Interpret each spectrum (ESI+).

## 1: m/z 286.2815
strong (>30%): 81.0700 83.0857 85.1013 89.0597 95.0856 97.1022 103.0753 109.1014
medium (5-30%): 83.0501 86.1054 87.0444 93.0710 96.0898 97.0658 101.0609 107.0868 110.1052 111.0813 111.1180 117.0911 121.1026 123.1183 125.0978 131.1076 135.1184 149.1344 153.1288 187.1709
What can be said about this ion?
Fragments with one fitting formula: 85.1013 C6H13+, 83.0857 C6H11+, 83.0501 C5H7O+, 81.0700 C6H9+. RT 0.4 min.

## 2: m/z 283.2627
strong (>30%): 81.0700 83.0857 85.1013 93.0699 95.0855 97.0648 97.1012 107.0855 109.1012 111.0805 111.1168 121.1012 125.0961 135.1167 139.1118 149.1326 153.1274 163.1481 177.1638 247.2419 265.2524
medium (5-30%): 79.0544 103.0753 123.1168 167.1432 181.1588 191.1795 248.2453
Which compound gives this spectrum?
Ion C18H35O2+, likely [M+H]+ of C18H34O2; structure open. Estimated probability 0.87. RT 0.4 min.
Fragment ions: 79.0544 C6H7+; 81.0700 C6H9+; 83.0857 C6H11+; 85.1013 C6H13+; 93.0699 C7H9+; 95.0855 C7H11+; 97.0648 C6H9O+; 97.1012 C7H13+; 103.0753 C5H11O2+; 107.0855 C8H11+; 109.1012 C8H13+; 111.0805 C7H11O+; 111.1168 C8H15+; 125.0961 C8H13O+; 139.1118 C9H15O+; 153.1274 C10H17O+; 167.1432 C11H19O+; 181.1588 C12H21O+; 247.2419 C18H31+ (2 H2O lost); 265.2524 C18H33O+ (H2O lost)

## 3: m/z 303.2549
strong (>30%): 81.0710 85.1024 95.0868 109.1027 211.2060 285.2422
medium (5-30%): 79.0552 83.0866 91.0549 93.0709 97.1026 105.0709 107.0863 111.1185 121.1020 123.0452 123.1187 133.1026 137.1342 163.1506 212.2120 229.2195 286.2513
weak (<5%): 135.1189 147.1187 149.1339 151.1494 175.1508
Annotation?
Fragments with one fitting formula: 91.0549 C7H7+. RT 0.5 min.

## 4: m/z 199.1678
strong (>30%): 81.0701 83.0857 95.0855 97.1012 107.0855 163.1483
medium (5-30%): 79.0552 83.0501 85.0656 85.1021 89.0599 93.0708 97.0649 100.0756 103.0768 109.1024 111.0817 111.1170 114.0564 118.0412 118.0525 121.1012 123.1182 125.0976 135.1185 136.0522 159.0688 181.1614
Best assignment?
Fragments with one fitting formula: 111.1170 C8H15+, 97.1012 C7H13+, 97.0649 C6H9O+, 95.0855 C7H11+, 89.0599 C4H9O2+, 83.0857 C6H11+, 81.0701 C6H9+. RT 0.5 min.

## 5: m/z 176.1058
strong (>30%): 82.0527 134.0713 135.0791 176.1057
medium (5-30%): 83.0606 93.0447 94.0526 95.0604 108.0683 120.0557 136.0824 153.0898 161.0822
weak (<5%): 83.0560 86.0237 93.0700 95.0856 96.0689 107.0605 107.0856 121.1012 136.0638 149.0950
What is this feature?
Fragments with one fitting formula: 134.0713 C7H8N3+. RT 0.5 min.

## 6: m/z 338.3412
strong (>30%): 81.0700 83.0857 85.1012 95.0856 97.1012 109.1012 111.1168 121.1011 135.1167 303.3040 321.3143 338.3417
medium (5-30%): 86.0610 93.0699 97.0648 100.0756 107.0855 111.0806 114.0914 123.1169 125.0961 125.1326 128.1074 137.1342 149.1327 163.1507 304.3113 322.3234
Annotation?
A weak lead: FA 22:1 amide, C22H43NO, [M+H]+. Estimated probability 0.52. RT 0.5 min.
Fragment ions: 81.0700 C6H9+; 83.0857 C6H11+; 85.1012 C6H13+; 86.0610 C4H8NO+; 93.0699 C7H9+; 95.0856 C7H11+; 97.0648 C6H9O+; 97.1012 C7H13+; 100.0756 C5H10NO+; 107.0855 C8H11+; 109.1012 C8H13+; 111.0806 C7H11O+; 111.1168 C8H15+; 114.0914 C6H12NO+; 125.0961 C8H13O+; 125.1326 C9H17+; 128.1074 C7H14NO+; 303.3040 C22H39+ (H2O + NH3 lost); 321.3143 C22H41O+ (NH3 lost); 338.3417 C22H44NO+ (precursor)

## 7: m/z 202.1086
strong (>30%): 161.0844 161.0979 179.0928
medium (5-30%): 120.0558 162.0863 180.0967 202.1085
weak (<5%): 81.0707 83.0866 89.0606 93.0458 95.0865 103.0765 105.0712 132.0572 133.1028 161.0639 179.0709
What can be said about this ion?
Ion formula C10H12N5+; adduct and structure open. This scan alone may not settle the call. Some main peaks are unassigned, so the spectrum may be mixed. RT 0.5 min.

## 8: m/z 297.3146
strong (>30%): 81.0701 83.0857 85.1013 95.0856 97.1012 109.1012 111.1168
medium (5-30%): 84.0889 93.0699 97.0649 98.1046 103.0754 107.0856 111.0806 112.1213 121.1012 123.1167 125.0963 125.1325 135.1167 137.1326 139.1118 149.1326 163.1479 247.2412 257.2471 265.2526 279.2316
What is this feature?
Ion formula probably C20H41O+. Estimated probability 0.78. RT 0.5 min.
Fragment ions: 81.0701 C6H9+; 83.0857 C6H11+; 85.1013 C6H13+; 95.0856 C7H11+; 97.1012 C7H13+; 109.1012 C8H13+; 111.1168 C8H15+; 125.1325 C9H17+; 137.1326 C10H17+

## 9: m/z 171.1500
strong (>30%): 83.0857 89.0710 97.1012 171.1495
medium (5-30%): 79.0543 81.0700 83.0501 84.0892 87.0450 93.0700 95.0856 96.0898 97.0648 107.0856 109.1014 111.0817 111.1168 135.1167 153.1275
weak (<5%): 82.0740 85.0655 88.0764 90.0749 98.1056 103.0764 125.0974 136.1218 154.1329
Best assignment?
Ion C9H19N2O+, likely [M+H]+ of C9H18N2O; structure open. Estimated probability 0.88. RT 0.5 min.
Fragment ions: 79.0543 C6H7+ (C3H12N2O lost); 81.0700 C6H9+ (C3H10N2O lost); 83.0501 C5H7O+ (C4H12N2 lost); 83.0857 C6H11+ (C3H8N2O lost); 89.0710 C3H9N2O+ (C6H10 lost); 93.0700 C7H9+ (C2H10N2O lost); 95.0856 C7H11+ (C2H8N2O lost); 97.0648 C6H9O+ (C3H10N2 lost); 97.1012 C7H13+ (C2H6N2O lost); 107.0856 C8H11+ (CH8N2O lost); 109.1014 C8H13+ (CH6N2O lost); 111.1168 C8H15+ (CH4N2O lost); 171.1495 C9H19N2O+ (precursor)

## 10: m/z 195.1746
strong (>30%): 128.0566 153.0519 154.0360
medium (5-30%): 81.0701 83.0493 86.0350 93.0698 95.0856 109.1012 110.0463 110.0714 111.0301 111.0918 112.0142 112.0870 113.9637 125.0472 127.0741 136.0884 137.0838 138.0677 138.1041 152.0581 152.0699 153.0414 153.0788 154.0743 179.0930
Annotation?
Ion C13H23O+, likely [M+H]+ of C13H22O; structure open. Some main peaks are unassigned, so the spectrum may be mixed. RT 0.5 min.

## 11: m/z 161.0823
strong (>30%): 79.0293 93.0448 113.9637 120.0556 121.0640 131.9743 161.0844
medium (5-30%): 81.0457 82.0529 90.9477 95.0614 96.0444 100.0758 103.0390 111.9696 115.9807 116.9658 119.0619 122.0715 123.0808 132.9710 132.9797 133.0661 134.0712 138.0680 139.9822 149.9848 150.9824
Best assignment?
Mass differences fit HCN to 134.0712. Fragments with one fitting formula: 134.0712 C7H8N3+, 123.0808 C8H11O+, 120.0556 C6H6N3+, 103.0390 C4H7O3+, 100.0758 C5H10NO+, 93.0448 C5H5N2+, 79.0293 C4H3N2+. RT 0.5 min.

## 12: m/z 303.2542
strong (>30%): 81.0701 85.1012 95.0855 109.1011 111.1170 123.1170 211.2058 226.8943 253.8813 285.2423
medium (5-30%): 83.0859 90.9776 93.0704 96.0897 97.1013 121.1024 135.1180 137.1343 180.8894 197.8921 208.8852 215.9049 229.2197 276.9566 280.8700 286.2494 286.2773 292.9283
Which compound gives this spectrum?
Probably MG 14:0, C17H34O4, as [M+H]+. Estimated probability 0.76. RT 0.6 min.
Fragment ions: 81.0701 C6H9+; 83.0859 C6H11+; 85.1012 C6H13+; 93.0704 C7H9+; 95.0855 C7H11+; 97.1013 C7H13+; 109.1011 C8H13+; 111.1170 C8H15+; 211.2058 C14H27O+ (C3H8O3 lost); 285.2423 C17H33O3+ (H2O lost)

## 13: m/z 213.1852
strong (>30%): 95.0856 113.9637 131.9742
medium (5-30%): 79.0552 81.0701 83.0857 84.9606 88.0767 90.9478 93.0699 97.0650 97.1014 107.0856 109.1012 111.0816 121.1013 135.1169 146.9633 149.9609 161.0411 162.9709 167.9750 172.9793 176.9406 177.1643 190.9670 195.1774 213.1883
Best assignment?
Ion C13H25O2+, likely [M+H]+ of C13H24O2; structure open. Some main peaks are unassigned, so the spectrum may be mixed. RT 0.6 min.

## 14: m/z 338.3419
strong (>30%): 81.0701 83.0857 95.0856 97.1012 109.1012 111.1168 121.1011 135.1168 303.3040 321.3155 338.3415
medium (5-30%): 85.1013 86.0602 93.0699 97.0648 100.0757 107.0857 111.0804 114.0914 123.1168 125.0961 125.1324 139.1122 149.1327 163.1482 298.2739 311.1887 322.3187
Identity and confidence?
Ion C22H44NO+, likely [M+H]+ of C22H43NO; structure open. Class: Fatty Acyls. Estimated probability 0.97. RT 0.6 min.
Fragment ions: 81.0701 C6H9+; 83.0857 C6H11+; 85.1013 C6H13+; 86.0602 C4H8NO+; 93.0699 C7H9+; 95.0856 C7H11+; 97.0648 C6H9O+; 97.1012 C7H13+; 100.0757 C5H10NO+; 107.0857 C8H11+; 109.1012 C8H13+; 111.0804 C7H11O+; 111.1168 C8H15+; 114.0914 C6H12NO+; 125.0961 C8H13O+; 125.1324 C9H17+; 139.1122 C9H15O+; 163.1482 C12H19+; 303.3040 C22H39+ (H2O + NH3 lost); 321.3155 C22H41O+ (NH3 lost); 338.3415 C22H44NO+ (precursor)

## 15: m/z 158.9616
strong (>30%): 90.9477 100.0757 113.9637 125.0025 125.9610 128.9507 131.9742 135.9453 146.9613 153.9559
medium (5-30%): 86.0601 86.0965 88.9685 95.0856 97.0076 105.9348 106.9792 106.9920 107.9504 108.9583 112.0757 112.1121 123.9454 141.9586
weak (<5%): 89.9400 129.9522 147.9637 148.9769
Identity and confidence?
Reads as inorganic or metal-containing ion. Estimated probability 0.80. RT 0.6 min.

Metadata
The study covers: Homo sapiens, Propionibacterium acnes
MS platform: Q Exactive
Preparation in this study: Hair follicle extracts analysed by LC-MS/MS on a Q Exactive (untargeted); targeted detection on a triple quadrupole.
Study: hair follicles propimycin detection
Repository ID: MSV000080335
